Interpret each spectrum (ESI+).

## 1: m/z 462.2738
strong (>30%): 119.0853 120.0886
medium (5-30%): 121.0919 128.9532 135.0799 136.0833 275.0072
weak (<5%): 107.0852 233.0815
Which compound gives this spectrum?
Low-mass fragments fit 119.0853 C9H11+. Candidate ion formulas, none certain: C28H36N3O3+ 0.37. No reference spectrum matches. tR 524 s.

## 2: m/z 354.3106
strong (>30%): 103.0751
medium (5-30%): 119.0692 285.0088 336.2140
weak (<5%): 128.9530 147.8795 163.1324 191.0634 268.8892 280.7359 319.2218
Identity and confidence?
Reads as siloxane background ion. A better scan would help confirm this. tR 527 s.

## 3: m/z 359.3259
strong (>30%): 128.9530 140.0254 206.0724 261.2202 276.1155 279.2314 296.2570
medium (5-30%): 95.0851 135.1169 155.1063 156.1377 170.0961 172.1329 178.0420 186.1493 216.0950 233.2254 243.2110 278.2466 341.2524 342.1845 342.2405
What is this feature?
Low-mass fragments fit 172.1329 C9H18NO2+, 155.1063 C9H15O2+, 135.1169 C10H15+, 95.0851 C7H11+. No formula scored well. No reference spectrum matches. tR 539 s.

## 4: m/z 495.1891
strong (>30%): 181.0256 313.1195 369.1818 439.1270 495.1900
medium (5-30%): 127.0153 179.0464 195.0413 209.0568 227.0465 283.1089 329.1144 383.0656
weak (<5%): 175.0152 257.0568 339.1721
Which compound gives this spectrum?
Losses from the precursor: C4H8 to 439.1270. Candidate ion formulas, none certain: C21H37O9P2+ 0.78. If right, neutral C21H36O9P2, [M+H]+. Assuming C21H37O9P2+: assigned ions: 439.1270 C17H29O9P2+, 383.0656 C13H21O9P2+, 369.1818 C19H30O5P+, 329.1144 C15H22O6P+, 313.1195 C15H22O5P+, 283.1089 C14H20O4P+, 257.0568 C11H14O5P+, 227.0465 C10H12O4P+, 209.0568 C7H14O5P+, 195.0413 C6H12O5P+, 181.0256 C5H10O5P+, 179.0464 C6H12O4P+, 127.0153 C2H8O4P+. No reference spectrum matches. tR 546 s.

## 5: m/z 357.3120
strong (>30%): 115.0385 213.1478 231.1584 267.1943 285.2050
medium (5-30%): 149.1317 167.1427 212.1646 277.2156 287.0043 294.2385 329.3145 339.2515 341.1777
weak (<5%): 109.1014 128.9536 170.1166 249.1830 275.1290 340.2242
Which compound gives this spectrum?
Low-mass fragments fit 167.1427 C11H19O+, 149.1317 C11H17+, 115.0385 C5H7O3+. No formula scored well. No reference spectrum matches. tR 558 s.

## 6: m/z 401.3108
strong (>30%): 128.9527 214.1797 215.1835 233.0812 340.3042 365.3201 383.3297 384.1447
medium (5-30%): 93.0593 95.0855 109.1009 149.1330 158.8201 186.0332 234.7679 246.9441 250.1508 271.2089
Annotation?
Low-mass fragments fit 109.1009 C8H13+, 95.0855 C7H11+. No formula scored well. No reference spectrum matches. tR 563 s.

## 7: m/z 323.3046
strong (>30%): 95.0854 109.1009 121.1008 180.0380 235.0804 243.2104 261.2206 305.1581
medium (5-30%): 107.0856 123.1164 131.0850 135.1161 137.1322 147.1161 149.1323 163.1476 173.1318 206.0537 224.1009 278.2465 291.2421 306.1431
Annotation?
Losses from the precursor: C2H7N to 278.2465. Low-mass fragments fit 163.1476 C12H19+, 149.1323 C11H17+, 137.1322 C10H17+, 135.1161 C10H15+, 123.1164 C9H15+, 121.1008 C9H13+, 109.1009 C8H13+, 107.0856 C8H11+, 95.0854 C7H11+. No formula scored well. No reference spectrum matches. tR 565 s.

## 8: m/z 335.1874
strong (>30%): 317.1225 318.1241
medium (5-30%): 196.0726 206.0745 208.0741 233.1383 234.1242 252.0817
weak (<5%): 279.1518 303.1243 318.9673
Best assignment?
Composition C19H28ClN2O+; not identified further. A better scan would help confirm this. Some main peaks are unassigned, so the spectrum may be mixed. tR 593 s.

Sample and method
Organism or sample type: Mus musculus
MS platform: LTQ Orbitrap Velos
Strain: C57BL/6J
Treatment: wild-type West Nile virus
Method: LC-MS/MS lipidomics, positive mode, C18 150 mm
Extract: MPLEx chloroform/methanol, lipid phase
Material: brain cortex
Time: 2 days
Project: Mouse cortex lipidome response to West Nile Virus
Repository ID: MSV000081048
